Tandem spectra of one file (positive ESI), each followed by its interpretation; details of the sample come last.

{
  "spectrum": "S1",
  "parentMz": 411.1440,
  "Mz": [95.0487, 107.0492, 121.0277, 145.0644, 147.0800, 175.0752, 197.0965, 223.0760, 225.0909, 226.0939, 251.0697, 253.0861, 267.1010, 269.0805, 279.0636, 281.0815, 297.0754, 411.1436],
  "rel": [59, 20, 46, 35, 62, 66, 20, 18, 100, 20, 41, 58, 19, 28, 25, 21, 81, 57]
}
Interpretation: Best ion formula, uncertain: C23H23O7+. RT = 3.9 min.
Peaks: 411.1436 = C23H23O7+ (precursor) | 297.0754 = C17H13O5+ | 279.0636 = C17H11O4+ | 269.0805 = C16H13O4+ | 267.1010 = C17H15O3+ | 253.0861 = C16H13O3+ | 251.0697 = C16H11O3+ | 225.0909 = C15H13O2+ | 175.0752 = C11H11O2+ | 147.0800 = C10H11O+ | 145.0644 = C10H9O+ | 121.0277 = C7H5O2+ | 107.0492 = C7H7O+ | 95.0487 = C6H7O+

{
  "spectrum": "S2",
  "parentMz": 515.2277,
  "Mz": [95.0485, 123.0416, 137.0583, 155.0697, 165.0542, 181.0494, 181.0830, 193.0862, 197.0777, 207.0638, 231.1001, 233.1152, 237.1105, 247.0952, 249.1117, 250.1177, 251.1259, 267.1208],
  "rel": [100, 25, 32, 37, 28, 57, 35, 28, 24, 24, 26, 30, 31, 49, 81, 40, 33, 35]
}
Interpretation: Best ion formula, uncertain: C28H35O9+. RT = 3.9 min.
Peaks: 267.1208 = C14H19O5+ | 251.1259 = C14H19O4+ | 249.1117 = C14H17O4+ | 247.0952 = C14H15O4+ | 237.1105 = C13H17O4+ | 233.1152 = C14H17O3+ | 231.1001 = C14H15O3+ | 207.0638 = C11H11O4+ | 181.0494 = C9H9O4+ | 165.0542 = C9H9O3+ | 155.0697 = C8H11O3+ | 95.0485 = C6H7O+

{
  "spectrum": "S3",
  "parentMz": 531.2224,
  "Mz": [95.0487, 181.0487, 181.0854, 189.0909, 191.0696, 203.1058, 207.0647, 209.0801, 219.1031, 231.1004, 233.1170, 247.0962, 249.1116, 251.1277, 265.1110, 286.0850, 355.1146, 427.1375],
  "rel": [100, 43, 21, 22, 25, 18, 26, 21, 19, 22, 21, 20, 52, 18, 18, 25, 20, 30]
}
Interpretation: Likely formula C28H34O10 ([M+H]+, ion C28H35O10+). RT = 3.9 min.
Peaks: 427.1375 = C23H23O8+ | 355.1146 = C20H19O6+ | 251.1277 = C14H19O4+ | 249.1116 = C14H17O4+ | 247.0962 = C14H15O4+ | 233.1170 = C14H17O3+ | 231.1004 = C14H15O3+ | 209.0801 = C11H13O4+ | 207.0647 = C11H11O4+ | 203.1058 = C13H15O2+ | 191.0696 = C11H11O3+ | 189.0909 = C12H13O2+ | 181.0854 = C10H13O3+ | 181.0487 = C9H9O4+ | 95.0487 = C6H7O+

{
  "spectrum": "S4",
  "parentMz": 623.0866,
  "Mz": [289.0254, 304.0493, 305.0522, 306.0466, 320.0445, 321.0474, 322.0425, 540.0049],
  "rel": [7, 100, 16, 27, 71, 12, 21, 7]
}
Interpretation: Best ion formula, uncertain: C32H25Cl2O9+. RT = 3.9 min.
Peaks: 322.0425 = C12H15ClO8+• | 289.0254 = C15H10ClO4+

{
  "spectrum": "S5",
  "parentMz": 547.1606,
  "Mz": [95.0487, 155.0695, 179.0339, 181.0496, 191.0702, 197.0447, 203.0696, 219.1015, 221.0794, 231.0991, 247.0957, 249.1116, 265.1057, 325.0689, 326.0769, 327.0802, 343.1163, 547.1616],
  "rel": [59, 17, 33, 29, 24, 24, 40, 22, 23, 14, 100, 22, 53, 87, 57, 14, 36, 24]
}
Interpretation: Small ions: 95.0487 C6H7O+. RT = 4.0 min

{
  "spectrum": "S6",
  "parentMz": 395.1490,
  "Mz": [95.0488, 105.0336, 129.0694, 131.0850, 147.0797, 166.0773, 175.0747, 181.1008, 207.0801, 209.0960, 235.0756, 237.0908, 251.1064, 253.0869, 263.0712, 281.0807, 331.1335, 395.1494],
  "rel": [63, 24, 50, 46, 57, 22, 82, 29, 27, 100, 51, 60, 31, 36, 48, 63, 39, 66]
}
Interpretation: Best ion formula, uncertain: C23H23O6+. RT = 4.1 min.
Peaks: 395.1494 = C23H23O6+ (precursor) | 281.0807 = C17H13O4+ | 251.1064 = C17H15O2+ | 237.0908 = C16H13O2+ | 209.0960 = C15H13O+ | 207.0801 = C15H11O+ | 181.1008 = C14H13+ | 175.0747 = C11H11O2+ | 166.0773 = C13H10+• | 147.0797 = C10H11O+ | 131.0850 = C10H11+ | 129.0694 = C10H9+ | 105.0336 = C7H5O+ | 95.0488 = C6H7O+

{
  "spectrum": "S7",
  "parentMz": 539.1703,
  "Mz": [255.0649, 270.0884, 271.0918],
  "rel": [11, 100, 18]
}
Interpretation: Best ion formula, uncertain: C32H27O8+. Class: Phenanthrenes and derivatives. RT = 4.1 min.
Peaks: 270.0884 = C16H14O4+• | 255.0649 = C15H11O4+

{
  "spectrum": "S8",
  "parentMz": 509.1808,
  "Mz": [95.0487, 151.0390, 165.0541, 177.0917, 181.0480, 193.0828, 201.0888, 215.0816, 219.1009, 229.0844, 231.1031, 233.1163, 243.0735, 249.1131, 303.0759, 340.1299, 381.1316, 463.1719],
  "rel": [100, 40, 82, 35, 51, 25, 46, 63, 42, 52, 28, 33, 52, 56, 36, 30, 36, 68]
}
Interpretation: Precursor loses CH2O2 to 463.1719. Small ions: 95.0487 C6H7O+. RT = 4.1 min

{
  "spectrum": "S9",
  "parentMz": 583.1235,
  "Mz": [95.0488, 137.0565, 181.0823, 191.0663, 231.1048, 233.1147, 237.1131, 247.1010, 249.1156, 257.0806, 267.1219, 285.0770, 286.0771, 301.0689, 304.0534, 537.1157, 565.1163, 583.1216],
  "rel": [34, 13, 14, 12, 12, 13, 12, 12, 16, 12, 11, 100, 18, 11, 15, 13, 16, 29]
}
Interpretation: Precursor loses CH2O2 to 537.1157. Small ions: 95.0488 C6H7O+. RT = 4.1 min

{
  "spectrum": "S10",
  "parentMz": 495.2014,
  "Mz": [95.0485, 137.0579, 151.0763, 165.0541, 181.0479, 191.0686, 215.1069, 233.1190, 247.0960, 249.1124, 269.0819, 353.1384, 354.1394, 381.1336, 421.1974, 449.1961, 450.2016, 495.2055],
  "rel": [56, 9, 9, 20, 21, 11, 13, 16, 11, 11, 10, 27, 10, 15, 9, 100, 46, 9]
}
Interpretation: Precursor loses CH2O2 to 449.1961. RT = 4.1 min

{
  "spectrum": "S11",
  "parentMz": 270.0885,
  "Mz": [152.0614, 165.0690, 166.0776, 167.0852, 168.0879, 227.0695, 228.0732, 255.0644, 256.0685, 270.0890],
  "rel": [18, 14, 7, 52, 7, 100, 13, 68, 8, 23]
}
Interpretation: Tentative formulas, best first: C12H17NO4P+, score 0.60. Top candidate: [M+H]+ of C12H16NO4P. RT = 4.2 min

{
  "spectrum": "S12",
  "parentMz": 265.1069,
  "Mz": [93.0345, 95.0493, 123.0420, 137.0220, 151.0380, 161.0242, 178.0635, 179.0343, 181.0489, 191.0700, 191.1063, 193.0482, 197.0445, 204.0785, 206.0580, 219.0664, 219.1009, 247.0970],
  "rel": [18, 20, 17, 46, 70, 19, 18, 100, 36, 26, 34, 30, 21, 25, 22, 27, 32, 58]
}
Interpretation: Likely formula C14H16O5 ([M+H]+, ion C14H17O5+). RT = 4.2 min.
Peaks: 219.1009 = C13H15O3+ loss of CH2O2 | 197.0445 = C9H9O5+ loss of C5H8 | 193.0482 = C10H9O4+ loss of C4H8O | 191.1063 = C12H15O2+ loss of C2H2O3 | 191.0700 = C11H11O3+ loss of C3H6O2 | 181.0489 = C9H9O4+ loss of C5H8O | 151.0380 = C8H7O3+ | 137.0220 = C7H5O3+ | 95.0493 = C6H7O+

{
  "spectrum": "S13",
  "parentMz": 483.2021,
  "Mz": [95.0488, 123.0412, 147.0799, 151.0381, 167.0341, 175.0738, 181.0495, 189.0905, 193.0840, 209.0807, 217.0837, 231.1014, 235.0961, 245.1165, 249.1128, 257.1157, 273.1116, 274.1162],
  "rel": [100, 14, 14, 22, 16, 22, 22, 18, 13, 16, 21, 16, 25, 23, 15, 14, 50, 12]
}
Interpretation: Tentative formulas, best first: C28H27N4O4+, score 0.10. Small ions: 95.0488 C6H7O+. RT = 4.3 min

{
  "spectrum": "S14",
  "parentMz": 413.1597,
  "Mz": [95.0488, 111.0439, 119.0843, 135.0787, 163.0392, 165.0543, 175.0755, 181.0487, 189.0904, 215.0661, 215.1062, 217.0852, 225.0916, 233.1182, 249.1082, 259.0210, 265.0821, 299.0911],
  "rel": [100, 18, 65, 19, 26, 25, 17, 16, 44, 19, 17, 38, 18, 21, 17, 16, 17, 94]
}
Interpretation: Best ion formula, uncertain: C23H25O7+. RT = 4.4 min.
Peaks: 299.0911 = C17H15O5+ | 217.0852 = C13H13O3+ | 215.1062 = C14H15O2+ | 189.0904 = C12H13O2+ | 181.0487 = C9H9O4+ | 175.0755 = C11H11O2+ | 165.0543 = C9H9O3+ | 163.0392 = C9H7O3+ | 119.0843 = C9H11+ | 111.0439 = C6H7O2+ | 95.0488 = C6H7O+

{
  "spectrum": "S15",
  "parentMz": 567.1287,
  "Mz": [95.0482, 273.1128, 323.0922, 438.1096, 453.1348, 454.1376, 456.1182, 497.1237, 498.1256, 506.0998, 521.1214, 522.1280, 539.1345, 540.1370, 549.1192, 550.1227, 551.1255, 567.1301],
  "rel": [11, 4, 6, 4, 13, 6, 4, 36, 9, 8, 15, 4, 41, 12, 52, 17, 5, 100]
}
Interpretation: Tentative formulas, best first: C27H28NaO10S+, score 0.09. Precursor loses CH2O2 to 521.1214. RT = 4.4 min

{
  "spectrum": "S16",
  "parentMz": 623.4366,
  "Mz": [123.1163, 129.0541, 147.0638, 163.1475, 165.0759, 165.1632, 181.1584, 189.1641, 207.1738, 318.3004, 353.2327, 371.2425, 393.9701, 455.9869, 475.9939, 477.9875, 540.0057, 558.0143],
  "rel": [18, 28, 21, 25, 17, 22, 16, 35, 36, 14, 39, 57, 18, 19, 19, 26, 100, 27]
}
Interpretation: Small ions: 165.1632 C12H21+, 163.1475 C12H19+, 129.0541 C6H9O3+, 123.1163 C9H15+. RT = 4.5 min

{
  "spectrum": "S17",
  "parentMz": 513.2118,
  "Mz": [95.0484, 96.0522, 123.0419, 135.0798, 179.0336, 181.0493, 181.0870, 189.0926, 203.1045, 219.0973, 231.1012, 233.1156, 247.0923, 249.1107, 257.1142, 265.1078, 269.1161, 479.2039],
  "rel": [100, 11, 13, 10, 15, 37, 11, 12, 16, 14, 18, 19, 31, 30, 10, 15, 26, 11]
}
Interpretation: Best ion formula, uncertain: C28H33O9+. RT = 4.5 min.
Peaks: 269.1161 = C17H17O3+ | 249.1107 = C14H17O4+ | 233.1156 = C14H17O3+ | 231.1012 = C14H15O3+ | 181.0493 = C9H9O4+ | 179.0336 = C9H7O4+ | 135.0798 = C9H11O+ | 95.0484 = C6H7O+

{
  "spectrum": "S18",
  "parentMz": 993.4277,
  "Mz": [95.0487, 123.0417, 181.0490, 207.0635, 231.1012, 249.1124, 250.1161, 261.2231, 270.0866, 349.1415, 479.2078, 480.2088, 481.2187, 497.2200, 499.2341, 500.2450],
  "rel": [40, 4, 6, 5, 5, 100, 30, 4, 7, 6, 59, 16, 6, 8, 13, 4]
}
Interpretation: Best ion formula, uncertain: C56H65O16+. RT = 4.5 min

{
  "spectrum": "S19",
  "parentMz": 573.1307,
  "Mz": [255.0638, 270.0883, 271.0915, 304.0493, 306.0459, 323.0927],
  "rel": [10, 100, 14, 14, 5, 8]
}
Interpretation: Tentative formulas, best first: C21H25N4O15+, score 0.10. RT = 4.5 min

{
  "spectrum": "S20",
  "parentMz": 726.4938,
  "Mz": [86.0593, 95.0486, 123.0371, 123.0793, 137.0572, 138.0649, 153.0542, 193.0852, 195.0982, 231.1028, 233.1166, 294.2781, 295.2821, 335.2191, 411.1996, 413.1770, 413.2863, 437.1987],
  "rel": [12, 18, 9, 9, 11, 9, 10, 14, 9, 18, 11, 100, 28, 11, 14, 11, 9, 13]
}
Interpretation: Small ions: 153.0542 C8H9O3+, 138.0649 C6H8N3O+, 86.0593 C4H8NO+. RT = 4.6 min

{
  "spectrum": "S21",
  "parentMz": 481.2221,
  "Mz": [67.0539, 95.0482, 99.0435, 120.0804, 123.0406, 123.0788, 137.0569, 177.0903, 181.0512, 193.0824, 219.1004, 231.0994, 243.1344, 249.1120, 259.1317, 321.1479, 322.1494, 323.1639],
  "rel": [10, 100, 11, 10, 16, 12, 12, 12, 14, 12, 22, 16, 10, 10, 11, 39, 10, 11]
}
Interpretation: Ion formula C28H33O7+; adduct and structure open. This scan alone may not settle the call. RT = 4.6 min.
Peaks: 323.1639 = C21H23O3+ | 321.1479 = C21H21O3+ | 259.1317 = C16H19O3+ | 249.1120 = C14H17O4+ | 231.0994 = C14H15O3+ | 219.1004 = C13H15O3+ | 177.0903 = C11H13O2+ | 99.0435 = C5H7O2+ | 95.0482 = C6H7O+ | 67.0539 = C5H7+

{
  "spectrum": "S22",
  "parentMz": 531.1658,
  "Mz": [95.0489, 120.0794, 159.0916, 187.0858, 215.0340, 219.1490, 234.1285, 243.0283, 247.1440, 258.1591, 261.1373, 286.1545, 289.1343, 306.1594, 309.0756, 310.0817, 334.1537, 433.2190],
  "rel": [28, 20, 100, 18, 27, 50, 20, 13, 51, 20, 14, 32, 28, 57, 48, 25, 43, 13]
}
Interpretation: Small ions: 120.0794 C8H10N+, 95.0489 C6H7O+. RT = 4.6 min

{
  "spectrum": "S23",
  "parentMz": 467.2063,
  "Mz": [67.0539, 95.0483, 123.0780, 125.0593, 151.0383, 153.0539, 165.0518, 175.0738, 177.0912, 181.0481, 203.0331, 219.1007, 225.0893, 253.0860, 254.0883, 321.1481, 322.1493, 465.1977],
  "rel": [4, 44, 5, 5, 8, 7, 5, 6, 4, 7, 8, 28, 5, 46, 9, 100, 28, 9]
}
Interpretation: Likely formula C27H30O7 ([M+H]+, ion C27H31O7+). RT = 4.6 min.
Peaks: 321.1481 = C21H21O3+ | 253.0860 = C16H13O3+ | 225.0893 = C15H13O2+ | 219.1007 = C13H15O3+ | 203.0331 = C11H7O4+ | 181.0481 = C9H9O4+ | 177.0912 = C11H13O2+ | 175.0738 = C11H11O2+ | 153.0539 = C8H9O3+ | 151.0383 = C8H7O3+ | 125.0593 = C7H9O2+ | 95.0483 = C6H7O+ | 67.0539 = C5H7+

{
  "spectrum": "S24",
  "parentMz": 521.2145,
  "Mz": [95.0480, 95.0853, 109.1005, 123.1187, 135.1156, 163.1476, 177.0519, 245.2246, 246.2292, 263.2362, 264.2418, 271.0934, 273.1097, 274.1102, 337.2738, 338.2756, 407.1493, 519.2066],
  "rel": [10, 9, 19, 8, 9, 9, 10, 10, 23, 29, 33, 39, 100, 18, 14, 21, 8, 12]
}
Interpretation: Best ion formula, uncertain: C28H34NaO8+. RT = 4.7 min.
Peaks: 271.0934 = C14H16NaO4+ | 245.2246 = C18H29+ | 177.0519 = C8H10NaO3+ | 163.1476 = C12H19+ | 135.1156 = C10H15+ | 109.1005 = C8H13+ | 95.0853 = C7H11+ | 95.0480 = C6H7O+

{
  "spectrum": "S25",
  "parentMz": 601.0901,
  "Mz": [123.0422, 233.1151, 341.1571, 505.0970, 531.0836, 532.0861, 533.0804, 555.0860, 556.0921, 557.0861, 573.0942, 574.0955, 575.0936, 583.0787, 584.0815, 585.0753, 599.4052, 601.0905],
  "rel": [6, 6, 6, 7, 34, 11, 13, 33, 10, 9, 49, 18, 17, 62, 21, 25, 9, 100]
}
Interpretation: Precursor loses H2O to 583.0787, CO to 573.0942. RT = 4.7 min

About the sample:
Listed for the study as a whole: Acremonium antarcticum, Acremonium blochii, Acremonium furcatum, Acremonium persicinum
MS platform: impact HD
Preparation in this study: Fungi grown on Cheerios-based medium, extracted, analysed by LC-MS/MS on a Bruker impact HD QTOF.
Method: LC-MS/MS, Bruker impact HD
Medium: Cheerios-based medium
Data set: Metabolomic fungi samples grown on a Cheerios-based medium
Tags: Metabolomic, fungi, Microbes, Cheerios
